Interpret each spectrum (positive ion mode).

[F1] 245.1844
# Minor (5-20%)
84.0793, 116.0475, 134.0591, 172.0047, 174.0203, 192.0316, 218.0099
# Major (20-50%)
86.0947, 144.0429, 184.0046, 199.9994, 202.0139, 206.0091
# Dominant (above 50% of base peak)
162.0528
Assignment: The ion is C12H25N2O3+. A better scan would help confirm this. Some main peaks are unassigned, so the spectrum may be mixed. Observed at 1.6 min.

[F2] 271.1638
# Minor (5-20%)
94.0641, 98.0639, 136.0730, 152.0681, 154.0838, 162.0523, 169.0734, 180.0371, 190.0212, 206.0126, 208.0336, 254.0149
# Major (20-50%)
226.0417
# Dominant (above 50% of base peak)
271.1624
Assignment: Ion formula probably C13H23N2O4+. A better scan would help confirm this. Observed at 1.6 min.

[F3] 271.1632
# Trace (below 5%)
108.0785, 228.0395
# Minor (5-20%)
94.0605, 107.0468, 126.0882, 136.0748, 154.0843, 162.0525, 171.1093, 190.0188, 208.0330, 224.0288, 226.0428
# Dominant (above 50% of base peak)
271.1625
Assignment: Ion formula probably C13H23N2O4+. A better scan would help confirm this. Observed at 1.6 min.

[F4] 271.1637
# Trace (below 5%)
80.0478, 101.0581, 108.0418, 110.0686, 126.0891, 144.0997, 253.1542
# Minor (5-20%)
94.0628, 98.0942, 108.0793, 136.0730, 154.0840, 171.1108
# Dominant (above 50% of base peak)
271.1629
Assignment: Likely formula C13H22N2O4 ([M+H]+, ion C13H23N2O4+). Observed at 1.7 min.

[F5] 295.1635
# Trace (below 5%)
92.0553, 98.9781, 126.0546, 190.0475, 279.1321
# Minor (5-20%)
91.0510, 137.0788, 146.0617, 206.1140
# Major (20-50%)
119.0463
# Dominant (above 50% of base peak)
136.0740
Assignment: Likely formula C15H22N2O4 ([M+H]+, ion C15H23N2O4+). Likely class: Carboxylic acids and derivatives. A better scan would help confirm this. Observed at 1.9 min.
Fragment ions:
- 136.0740: C8H10NO+
- 206.1140: C12H16NO2+
- 279.1321: C14H19N2O4+

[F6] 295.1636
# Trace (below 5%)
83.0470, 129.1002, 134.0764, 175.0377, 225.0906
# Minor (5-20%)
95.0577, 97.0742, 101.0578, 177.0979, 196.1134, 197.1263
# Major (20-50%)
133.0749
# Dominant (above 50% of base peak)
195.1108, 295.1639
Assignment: Ion formula probably C15H23N2O4+. Observed at 2.1 min.
Fragment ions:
- 97.0742: C5H9N2+
- 101.0578: C5H9O2+
- 133.0749: C8H9N2+
- 195.1108: C10H15N2O2+
- 197.1263: C10H17N2O2+
- 295.1639: C15H23N2O4+ precursor

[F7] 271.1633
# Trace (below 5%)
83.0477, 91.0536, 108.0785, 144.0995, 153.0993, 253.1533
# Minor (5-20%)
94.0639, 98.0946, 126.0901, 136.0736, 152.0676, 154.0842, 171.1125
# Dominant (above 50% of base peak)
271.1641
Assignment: Likely formula C13H22N2O4 ([M+H]+, ion C13H23N2O4+). Observed at 2.2 min.
Fragment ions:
- 83.0477: C5H7O+
- 91.0536: C7H7+
- 94.0639: C6H8N+
- 98.0946: C6H12N+
- 126.0901: C7H12NO+
- 136.0736: C8H10NO+
- 144.0995: C7H14NO2+
- 154.0842: C8H12NO2+
- 253.1533: C13H21N2O3+
- 271.1641: C13H23N2O4+ precursor
Structure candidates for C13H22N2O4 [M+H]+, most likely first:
- O=C(O)CCCCN=CCC=NCCCCC(=O)O (in silico): 0.10
- none of these: 0.90

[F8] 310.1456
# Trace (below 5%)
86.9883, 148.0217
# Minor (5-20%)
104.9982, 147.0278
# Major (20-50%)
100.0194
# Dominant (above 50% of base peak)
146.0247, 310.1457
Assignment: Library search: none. Ranked ion formulas (unconfirmed): C16H24NO3S+ (70% of fragment height). If right, neutral C16H23NO3S, [M+H]+. Assuming C16H24NO3S+: fragment formulas: 146.0247 C5H8NO2S+, 100.0194 C4H6NS+, 86.9883 C3H3OS+. Observed at 2.2 min.

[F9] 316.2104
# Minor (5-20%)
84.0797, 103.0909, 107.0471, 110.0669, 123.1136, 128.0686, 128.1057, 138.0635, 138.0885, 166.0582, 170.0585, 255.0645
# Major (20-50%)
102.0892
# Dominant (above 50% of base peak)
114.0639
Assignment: The ion is C16H30NO5+. A better scan would help confirm this. Some main peaks are unassigned, so the spectrum may be mixed. Observed at 2.3 min.

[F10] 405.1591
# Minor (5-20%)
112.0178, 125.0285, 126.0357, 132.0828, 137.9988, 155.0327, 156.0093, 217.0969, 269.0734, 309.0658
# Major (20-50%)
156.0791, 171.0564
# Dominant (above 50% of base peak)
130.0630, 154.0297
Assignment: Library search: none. Formula: undetermined. Low-mass fragments fit 156.0791 C11H10N+, 130.0630 C9H8N+. Observed at 2.4 min.

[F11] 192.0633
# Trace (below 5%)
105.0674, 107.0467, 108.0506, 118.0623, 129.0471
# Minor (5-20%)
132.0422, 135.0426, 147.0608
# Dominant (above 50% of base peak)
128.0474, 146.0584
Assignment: Likely (2-oxo-2,3-dihydro-1H-indol-3-yl)acetic acid, O=C(O)CC1C(O)=Nc2ccccc21 (C10H9NO3, [M+H]+). Likely class: Indoles and derivatives. Observed at 2.4 min.
Fragment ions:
- 128.0474: C9H6N+
- 132.0422: C8H6NO+ from *C1C(O)=Nc2ccccc21
- 135.0426: C8H7O2+
- 146.0584: C9H8NO+
Structure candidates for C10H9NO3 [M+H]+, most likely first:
- (2-oxo-2,3-dihydro-1H-indol-3-yl)acetic acid, O=C(O)CC1C(O)=Nc2ccccc21: 0.88
- none of these: 0.12

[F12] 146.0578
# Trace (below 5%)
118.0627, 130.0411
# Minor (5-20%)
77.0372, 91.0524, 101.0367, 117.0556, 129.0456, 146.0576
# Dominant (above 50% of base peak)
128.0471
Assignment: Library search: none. Formula: undetermined. Neutral losses: H2O to 128.0471. Low-mass fragments fit 101.0367 C8H5+, 91.0524 C7H7+, 77.0372 C6H5+. Observed at 2.5 min.

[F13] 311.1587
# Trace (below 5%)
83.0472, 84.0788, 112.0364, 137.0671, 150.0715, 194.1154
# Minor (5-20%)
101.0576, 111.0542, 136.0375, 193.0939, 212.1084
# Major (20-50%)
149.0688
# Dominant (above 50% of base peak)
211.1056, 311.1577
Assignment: Ion formula probably C15H23N2O5+. Observed at 2.5 min.
Fragment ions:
- 83.0472: C5H7O+
- 101.0576: C5H9O2+
- 111.0542: C5H7N2O+
- 136.0375: C7H6NO2+
- 149.0688: C8H9N2O+
- 193.0939: C10H13N2O2+
- 194.1154: C11H16NO2+
- 211.1056: C10H15N2O3+
- 311.1577: C15H23N2O5+ precursor

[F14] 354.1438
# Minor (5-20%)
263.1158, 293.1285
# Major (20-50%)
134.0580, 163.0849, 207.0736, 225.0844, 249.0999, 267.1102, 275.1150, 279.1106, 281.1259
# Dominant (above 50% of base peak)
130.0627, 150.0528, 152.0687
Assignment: Likely formula C19H19N3O4 ([M+H]+, ion C19H20N3O4+). Observed at 2.8 min.
Fragment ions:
- 130.0627: C9H8N+
- 134.0580: C8H8NO+
- 150.0528: C8H8NO2+
- 152.0687: C8H10NO2+
- 163.0849: C9H11N2O+
- 207.0736: C10H11N2O3+
- 225.0844: C10H13N2O4+
- 249.0999: C16H13N2O+
- 263.1158: C17H15N2O+
- 267.1102: C16H15N2O2+
- 275.1150: C18H15N2O+
- 279.1106: C17H15N2O2+
- 281.1259: C17H17N2O2+
Structure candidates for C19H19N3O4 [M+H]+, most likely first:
- Cc1ncc(CO)c(C2NC(C(=O)O)Cc3c2[nH]c2ccccc32)c1O: 0.46
- Cc1ncc(CO)c(C=NC(Cc2c[nH]c3ccccc23)C(=O)O)c1O: 0.09
- O=C(O)C1=CC(=CC=NC(Cc2c[nH]c3ccccc23)C(=O)O)CCN1: 0.03
- none of these: 0.42

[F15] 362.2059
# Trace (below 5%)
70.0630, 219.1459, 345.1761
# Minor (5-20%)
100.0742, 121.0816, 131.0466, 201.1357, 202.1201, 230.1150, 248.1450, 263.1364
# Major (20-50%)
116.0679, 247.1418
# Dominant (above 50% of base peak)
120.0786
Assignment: [M+H]+ of C19H27N3O4; a weak lead is Val-Phe-Pro, CC(C)C(N)C(=O)NC(Cc1ccccc1)C(=O)N1CCCC1C(=O)O or something close to it. Likely class: Carboxylic acids and derivatives. Observed at 2.9 min.
Fragment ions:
- 100.0742: C5H10NO+
- 120.0786: C8H10N+
- 201.1357: C13H17N2+
- 202.1201: C13H16NO+
- 230.1150: C14H16NO2+
- 247.1418: C14H19N2O2+
- 263.1364: C14H19N2O3+
- 345.1761: C19H25N2O4+
Structure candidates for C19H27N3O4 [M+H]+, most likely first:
- Val-Phe-Pro, CC(C)C(N)C(=O)NC(Cc1ccccc1)C(=O)N1CCCC1C(=O)O: 0.07
- Phe-Val-Pro, CC(C)C(NC(=O)C(N)Cc1ccccc1)C(=O)N1CCCC1C(=O)O: 0.05
- none of these: 0.88

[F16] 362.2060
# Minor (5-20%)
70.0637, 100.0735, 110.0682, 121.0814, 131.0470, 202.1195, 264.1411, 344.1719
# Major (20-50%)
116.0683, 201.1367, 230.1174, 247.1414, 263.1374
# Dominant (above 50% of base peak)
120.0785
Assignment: [M+H]+ of C19H27N3O4; a weak lead is Val-Phe-Pro, CC(C)C(N)C(=O)NC(Cc1ccccc1)C(=O)N1CCCC1C(=O)O or something close to it. Observed at 3.0 min.
Fragment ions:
- 70.0637: C4H8N+
- 100.0735: C5H10NO+
- 116.0683: C5H10NO2+
- 120.0785: C8H10N+
- 131.0470: C9H7O+
- 201.1367: C13H17N2+
- 202.1195: C13H16NO+
- 247.1414: C14H19N2O2+
- 263.1374: C14H19N2O3+

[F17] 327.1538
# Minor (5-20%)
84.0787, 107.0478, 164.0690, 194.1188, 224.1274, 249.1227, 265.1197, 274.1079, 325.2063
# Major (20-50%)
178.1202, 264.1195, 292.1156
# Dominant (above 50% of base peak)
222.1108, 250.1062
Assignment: Ion formula probably C15H23N2O6+. Observed at 3.1 min.
Fragment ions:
- 107.0478: C7H7O+
- 164.0690: C9H10NO2+
- 178.1202: C11H16NO+
- 222.1108: C12H16NO3+
- 250.1062: C13H16NO4+
- 264.1195: C14H18NO4+
- 292.1156: C15H18NO5+

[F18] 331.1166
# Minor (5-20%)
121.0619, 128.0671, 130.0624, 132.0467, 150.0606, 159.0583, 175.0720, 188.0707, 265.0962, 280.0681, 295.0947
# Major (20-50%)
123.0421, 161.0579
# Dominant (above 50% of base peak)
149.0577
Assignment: Likely formula C18H18O6 ([M+H]+, ion C18H19O6+). Observed at 3.2 min.
Fragment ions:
- 123.0421: C7H7O2+
- 149.0577: C9H9O2+
- 161.0579: C10H9O2+
- 295.0947: C18H15O4+

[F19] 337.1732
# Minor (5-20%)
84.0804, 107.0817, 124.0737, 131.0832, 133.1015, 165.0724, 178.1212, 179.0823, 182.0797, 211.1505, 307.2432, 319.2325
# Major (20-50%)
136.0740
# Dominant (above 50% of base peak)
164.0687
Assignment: Ion formula probably C17H25N2O5+. Observed at 3.6 min.
Fragment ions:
- 84.0804: C5H10N+
- 124.0737: C7H10NO+
- 131.0832: C10H11+
- 136.0740: C8H10NO+
- 164.0687: C9H10NO2+
- 178.1212: C11H16NO+
- 179.0823: C14H11+
- 182.0797: C9H12NO3+

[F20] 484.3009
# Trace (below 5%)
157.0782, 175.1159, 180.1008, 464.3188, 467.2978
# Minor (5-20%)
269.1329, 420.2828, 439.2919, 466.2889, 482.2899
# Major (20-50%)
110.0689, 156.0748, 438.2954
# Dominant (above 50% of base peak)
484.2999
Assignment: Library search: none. Formula: undetermined. Neutral losses: H2O to 466.2889, CH2O2 + H2O to 420.2828. Observed at 3.8 min.

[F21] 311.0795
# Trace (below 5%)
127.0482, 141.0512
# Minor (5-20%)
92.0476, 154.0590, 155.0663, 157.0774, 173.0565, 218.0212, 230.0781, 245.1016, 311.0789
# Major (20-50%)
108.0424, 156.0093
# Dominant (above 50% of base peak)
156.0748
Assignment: Likely Sulfadimethoxine, COc1cc(NS(=O)(=O)c2ccc(N)cc2)nc(OC)n1 (C12H14N4O4S, [M+H]+). Observed at 3.8 min.
Fragment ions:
- 92.0476: C6H6N+ from *c1ccc(N)cc1
- 108.0424: C6H6NO+
- 154.0590: C6H8N3O2+ from *Nc1cc(OC)nc(OC)n1
- 156.0093: C6H6NO2S+ from *S(=O)(=O)c1ccc(N)cc1
- 156.0748: C6H10N3O2+ from *Nc1cc(OC)nc(OC)n1
- 218.0212: C6H8N3O4S+ from *S(=O)(=O)Nc1cc(OC)nc(OC)n1
- 245.1016: C12H13N4O2+
- 311.0789: C12H15N4O4S+ precursor
Structure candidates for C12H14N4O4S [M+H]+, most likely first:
- Sulfadimethoxine, COc1cc(NS(=O)(=O)c2ccc(N)cc2)nc(OC)n1: 0.79
- sulphamoprine, COc1cc(OC)nc(NS(=O)(=O)c2ccc(N)cc2)n1: 0.09
- Sulfadoxine, COc1ncnc(NS(=O)(=O)c2ccc(N)cc2)c1OC: 0.05
- none of these: 0.07

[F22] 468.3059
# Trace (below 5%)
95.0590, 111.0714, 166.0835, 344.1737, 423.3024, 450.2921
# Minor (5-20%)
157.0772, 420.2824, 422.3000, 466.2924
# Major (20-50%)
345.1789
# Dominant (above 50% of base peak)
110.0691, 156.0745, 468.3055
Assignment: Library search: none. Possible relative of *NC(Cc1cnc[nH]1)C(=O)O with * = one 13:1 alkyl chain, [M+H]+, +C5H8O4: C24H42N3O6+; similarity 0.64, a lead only. Formula: undetermined. Low-mass fragments fit 156.0745 C6H10N3O2+. Observed at 3.9 min.

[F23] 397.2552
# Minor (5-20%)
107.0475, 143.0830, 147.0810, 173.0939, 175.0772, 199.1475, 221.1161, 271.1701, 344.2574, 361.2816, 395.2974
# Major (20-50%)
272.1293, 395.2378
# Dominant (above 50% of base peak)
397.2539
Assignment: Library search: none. Formula: undetermined. Observed at 4.0 min.

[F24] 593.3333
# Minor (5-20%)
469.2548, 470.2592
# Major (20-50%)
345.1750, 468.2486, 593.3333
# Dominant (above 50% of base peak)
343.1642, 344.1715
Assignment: Likely formula C33H44N4O6 ([M+H]+, ion C33H45N4O6+). Likely class: Tetrapyrroles and derivatives. Observed at 4.1 min.
Fragment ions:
- 343.1642: C24H23O2+
- 344.1715: C22H22N3O+
- 468.2486: C31H34NO3+
- 469.2548: C28H37O6+
- 593.3333: C33H45N4O6+ precursor
Structure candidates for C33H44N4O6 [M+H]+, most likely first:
- CCC1=C(C)C(Cc2[nH]c(C=C3N=C(CC4NC(=O)C(C)C4CC)C(C)=C3CCC(=O)O)c(CCC(=O)O)c2C)NC1=O (in silico): 0.16
- none of these: 0.84

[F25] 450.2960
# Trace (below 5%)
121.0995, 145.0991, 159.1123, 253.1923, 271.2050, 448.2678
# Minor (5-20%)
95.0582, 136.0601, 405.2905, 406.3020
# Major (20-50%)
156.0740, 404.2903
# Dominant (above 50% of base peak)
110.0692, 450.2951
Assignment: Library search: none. Formula: undetermined. Neutral losses: CO2 to 406.3020. Low-mass fragments fit 145.0991 C11H13+, 121.0995 C9H13+. Observed at 4.1 min.

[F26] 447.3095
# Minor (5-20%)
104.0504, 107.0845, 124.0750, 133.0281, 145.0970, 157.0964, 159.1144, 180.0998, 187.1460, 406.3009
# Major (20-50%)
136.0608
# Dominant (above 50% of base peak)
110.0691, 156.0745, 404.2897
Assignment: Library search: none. Formula: undetermined. Low-mass fragments fit 159.1144 C12H15+, 156.0745 C6H10N3O2+, 124.0750 C7H10NO+, 107.0845 C8H11+. Observed at 4.2 min.

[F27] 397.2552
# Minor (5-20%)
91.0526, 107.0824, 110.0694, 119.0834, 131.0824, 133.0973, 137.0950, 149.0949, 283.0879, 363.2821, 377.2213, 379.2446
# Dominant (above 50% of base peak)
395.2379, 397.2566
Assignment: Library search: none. Ranked ion formulas (unconfirmed): C20H38NaO6+ (73% of fragment height). Low-mass fragments fit 149.0949 C10H13O+, 137.0950 C9H13O+, 119.0834 C9H11+, 110.0694 C5H8N3+, 91.0526 C7H7+. Observed at 4.2 min.

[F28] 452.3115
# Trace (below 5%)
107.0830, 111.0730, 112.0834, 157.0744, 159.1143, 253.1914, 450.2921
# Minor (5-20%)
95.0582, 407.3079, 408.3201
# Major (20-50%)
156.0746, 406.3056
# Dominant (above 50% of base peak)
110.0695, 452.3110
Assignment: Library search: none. Formula: undetermined. Neutral losses: CO2 to 408.3201. Low-mass fragments fit 159.1143 C12H15+, 157.0744 C10H9N2+, 156.0746 C6H10N3O2+, 110.0695 C5H8N3+. Observed at 4.3 min.

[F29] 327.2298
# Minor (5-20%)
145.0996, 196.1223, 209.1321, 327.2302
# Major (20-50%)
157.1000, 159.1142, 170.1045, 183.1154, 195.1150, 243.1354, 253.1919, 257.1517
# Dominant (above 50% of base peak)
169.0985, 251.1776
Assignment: Ion formula probably C22H31O2+. Observed at 4.4 min.
Fragment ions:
- 145.0996: C11H13+
- 157.1000: C12H13+
- 159.1142: C12H15+
- 169.0985: C13H13+
- 183.1154: C14H15+
- 195.1150: C15H15+
- 196.1223: C15H16+•
- 243.1354: C16H19O2+
- 251.1776: C19H23+
- 253.1919: C19H25+
- 257.1517: C17H21O2+
- 327.2302: C22H31O2+ precursor

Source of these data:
Source: Mus musculus
Acquired on: maXis
Study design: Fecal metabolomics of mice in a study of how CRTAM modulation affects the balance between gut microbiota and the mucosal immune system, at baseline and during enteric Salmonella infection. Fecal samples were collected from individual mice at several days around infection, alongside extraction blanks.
Run details: method: C18 reverse phase, positive ESI, Bruker maXis Impact; health: healthy; time: day 10; material: feces; extract: 50% methanol; treatment: Salmonella infection; sex: female
Project: SEED - Mouse Fecal Samples
Keywords: mouse, fecal, CMI, SEED
MassIVE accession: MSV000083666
